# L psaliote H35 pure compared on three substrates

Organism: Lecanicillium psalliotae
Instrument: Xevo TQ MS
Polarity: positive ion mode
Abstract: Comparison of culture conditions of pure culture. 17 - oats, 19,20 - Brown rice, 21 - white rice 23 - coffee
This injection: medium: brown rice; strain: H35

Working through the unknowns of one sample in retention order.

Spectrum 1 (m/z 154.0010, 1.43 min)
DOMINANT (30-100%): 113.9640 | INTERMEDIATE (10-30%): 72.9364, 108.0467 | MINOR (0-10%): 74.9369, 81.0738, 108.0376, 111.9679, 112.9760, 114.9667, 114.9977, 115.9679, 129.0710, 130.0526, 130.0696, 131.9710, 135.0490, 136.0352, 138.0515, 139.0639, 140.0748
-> Likely inorganic or metal-containing ion. A better scan would help confirm this. (p = 0.78)

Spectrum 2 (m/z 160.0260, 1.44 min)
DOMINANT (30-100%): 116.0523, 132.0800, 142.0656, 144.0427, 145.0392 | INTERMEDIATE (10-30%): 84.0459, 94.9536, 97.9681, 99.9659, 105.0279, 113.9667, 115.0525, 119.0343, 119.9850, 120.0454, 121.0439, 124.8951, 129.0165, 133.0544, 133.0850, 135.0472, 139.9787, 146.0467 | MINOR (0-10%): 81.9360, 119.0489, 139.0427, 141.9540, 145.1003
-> No confident match or formula.

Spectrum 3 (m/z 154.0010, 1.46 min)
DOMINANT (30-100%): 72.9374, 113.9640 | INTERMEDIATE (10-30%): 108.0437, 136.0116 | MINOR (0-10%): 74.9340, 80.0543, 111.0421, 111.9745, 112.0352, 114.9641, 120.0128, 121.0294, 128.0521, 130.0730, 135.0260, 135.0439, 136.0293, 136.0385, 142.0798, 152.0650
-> Likely inorganic or metal-containing ion. (p = 0.80)

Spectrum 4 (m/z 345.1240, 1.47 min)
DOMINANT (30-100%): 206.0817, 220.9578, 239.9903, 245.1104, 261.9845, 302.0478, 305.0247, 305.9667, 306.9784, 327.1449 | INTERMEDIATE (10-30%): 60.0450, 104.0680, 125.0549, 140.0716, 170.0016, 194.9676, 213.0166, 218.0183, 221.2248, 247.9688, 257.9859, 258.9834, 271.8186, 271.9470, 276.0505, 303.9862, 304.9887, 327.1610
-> Small ions: 140.0716 C7H10NO2+, 60.0450 C2H6NO+.

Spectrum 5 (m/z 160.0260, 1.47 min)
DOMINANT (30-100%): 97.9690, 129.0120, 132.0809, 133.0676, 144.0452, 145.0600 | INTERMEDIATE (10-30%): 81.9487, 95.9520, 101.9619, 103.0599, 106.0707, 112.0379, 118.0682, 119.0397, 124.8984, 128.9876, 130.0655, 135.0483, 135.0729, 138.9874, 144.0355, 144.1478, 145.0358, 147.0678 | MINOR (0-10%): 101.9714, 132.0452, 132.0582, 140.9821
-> Unknown.

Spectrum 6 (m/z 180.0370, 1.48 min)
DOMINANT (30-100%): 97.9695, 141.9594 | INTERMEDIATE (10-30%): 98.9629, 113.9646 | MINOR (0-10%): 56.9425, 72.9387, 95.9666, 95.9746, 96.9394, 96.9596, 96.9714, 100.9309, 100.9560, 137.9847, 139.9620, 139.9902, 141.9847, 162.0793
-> Likely inorganic or metal-containing ion. (p = 0.80)

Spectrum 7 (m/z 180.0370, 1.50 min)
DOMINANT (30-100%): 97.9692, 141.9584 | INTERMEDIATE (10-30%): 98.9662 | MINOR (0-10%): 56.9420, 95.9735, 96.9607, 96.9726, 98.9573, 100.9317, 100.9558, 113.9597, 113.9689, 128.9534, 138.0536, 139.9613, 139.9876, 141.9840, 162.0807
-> Likely inorganic or metal-containing ion. (p = 0.80)

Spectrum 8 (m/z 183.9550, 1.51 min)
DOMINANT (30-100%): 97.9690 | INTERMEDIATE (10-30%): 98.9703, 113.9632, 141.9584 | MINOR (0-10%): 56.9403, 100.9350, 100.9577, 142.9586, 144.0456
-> Likely inorganic or metal-containing ion. (p = 0.80)
